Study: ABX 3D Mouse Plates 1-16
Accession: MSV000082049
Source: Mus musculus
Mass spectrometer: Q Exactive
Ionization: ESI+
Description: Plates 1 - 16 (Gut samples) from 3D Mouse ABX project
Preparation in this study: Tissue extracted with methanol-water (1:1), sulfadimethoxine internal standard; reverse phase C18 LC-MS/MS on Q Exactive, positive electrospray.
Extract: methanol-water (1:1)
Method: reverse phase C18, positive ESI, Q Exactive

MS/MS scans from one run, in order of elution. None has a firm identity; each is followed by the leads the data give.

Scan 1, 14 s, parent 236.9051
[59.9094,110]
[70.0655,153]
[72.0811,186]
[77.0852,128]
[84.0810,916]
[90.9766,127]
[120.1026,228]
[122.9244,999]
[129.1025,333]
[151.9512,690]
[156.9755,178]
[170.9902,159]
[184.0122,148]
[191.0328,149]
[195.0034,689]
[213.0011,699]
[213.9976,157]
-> No formula scored well. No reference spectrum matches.

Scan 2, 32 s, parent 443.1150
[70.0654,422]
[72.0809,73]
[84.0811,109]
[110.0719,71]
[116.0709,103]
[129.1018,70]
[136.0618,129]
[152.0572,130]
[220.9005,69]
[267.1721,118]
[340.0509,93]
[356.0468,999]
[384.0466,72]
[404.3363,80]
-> By mass alone: 136.0618 C5H6N5+, 116.0709 C5H10NO2+, 84.0811 C5H10N+, 72.0809 C4H10N+, 70.0654 C4H8N+. Possible markers: 70.0654 (proline immonium). No formula scored well. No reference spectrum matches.

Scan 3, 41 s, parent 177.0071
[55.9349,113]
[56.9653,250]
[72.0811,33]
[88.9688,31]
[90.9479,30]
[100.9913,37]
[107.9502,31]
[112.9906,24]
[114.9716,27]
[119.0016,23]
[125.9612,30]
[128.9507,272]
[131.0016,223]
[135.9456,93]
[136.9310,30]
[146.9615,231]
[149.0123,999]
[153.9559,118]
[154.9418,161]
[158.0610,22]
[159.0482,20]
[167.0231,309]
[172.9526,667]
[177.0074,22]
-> Reads as metal adduct ion. Estimated probability 0.88.

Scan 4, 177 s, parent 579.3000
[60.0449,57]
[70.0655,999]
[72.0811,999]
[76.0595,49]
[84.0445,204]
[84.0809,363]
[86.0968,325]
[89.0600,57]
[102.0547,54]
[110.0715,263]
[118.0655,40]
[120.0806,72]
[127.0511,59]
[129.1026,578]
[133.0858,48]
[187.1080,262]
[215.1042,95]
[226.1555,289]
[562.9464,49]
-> By mass alone: 129.1026 C6H13N2O+, 120.0806 C8H10N+, 110.0715 C5H8N3+, 102.0547 C4H8NO2+, 89.0600 C4H9O2+, 86.0968 C5H12N+, 84.0809 C5H10N+, 84.0445 C4H6NO+, 72.0811 C4H10N+, 70.0655 C4H8N+, 60.0449 C2H6NO+. Possible markers: 110.0715 (histidine immonium), 86.0968 (leucine or isoleucine immonium), 84.0809 (lysine or pipecolate immonium). No formula scored well. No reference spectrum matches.

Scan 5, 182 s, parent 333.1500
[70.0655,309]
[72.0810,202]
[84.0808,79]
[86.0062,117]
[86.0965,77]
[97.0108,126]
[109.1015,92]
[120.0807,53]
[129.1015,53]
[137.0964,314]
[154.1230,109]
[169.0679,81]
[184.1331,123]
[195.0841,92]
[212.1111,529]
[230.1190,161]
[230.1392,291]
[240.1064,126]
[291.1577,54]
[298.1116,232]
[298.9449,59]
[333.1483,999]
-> By mass alone: 154.1230 C9H16NO+, 137.0964 C9H13O+, 120.0807 C8H10N+, 109.1015 C8H13+, 86.0965 C5H12N+, 84.0808 C5H10N+, 72.0810 C4H10N+, 70.0655 C4H8N+. Possible markers: 70.0655 (proline immonium). No formula scored well. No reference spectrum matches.

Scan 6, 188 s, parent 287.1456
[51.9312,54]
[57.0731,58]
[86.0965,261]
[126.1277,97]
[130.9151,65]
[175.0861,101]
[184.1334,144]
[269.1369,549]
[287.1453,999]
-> By mass alone: 86.0965 C5H12N+. Possible markers: 86.0965 (leucine or isoleucine immonium). No formula scored well. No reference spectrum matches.

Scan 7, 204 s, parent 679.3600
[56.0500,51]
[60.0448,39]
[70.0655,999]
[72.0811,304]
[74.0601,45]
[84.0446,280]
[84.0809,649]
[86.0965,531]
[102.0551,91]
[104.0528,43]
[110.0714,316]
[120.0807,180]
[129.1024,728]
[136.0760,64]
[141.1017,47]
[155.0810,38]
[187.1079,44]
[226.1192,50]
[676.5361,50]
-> By mass alone: 136.0760 C8H10NO+, 129.1024 C6H13N2O+, 120.0807 C8H10N+, 110.0714 C5H8N3+, 102.0551 C4H8NO2+, 86.0965 C5H12N+, 84.0809 C5H10N+, 84.0446 C4H6NO+, 72.0811 C4H10N+, 70.0655 C4H8N+, 56.0500 C3H6N+. Possible markers: 120.0807 (phenylalanine immonium), 110.0714 (histidine immonium), 86.0965 (leucine or isoleucine immonium). No formula scored well. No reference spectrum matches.

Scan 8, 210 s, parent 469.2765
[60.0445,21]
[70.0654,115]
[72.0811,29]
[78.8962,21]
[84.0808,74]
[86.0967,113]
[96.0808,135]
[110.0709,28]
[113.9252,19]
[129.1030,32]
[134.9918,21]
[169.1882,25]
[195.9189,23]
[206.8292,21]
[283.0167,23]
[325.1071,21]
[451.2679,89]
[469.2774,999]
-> Mass differences fit H2O to 451.2679. By mass alone: 129.1030 C6H13N2O+, 110.0709 C5H8N3+, 96.0808 C6H10N+, 86.0967 C5H12N+, 84.0808 C5H10N+, 72.0811 C4H10N+, 70.0654 C4H8N+, 60.0445 C2H6NO+. Possible markers: 110.0709 (histidine immonium), 86.0967 (leucine or isoleucine immonium), 84.0808 (lysine or pipecolate immonium). Formula candidates: C21H37N6O6+ 0.38. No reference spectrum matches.
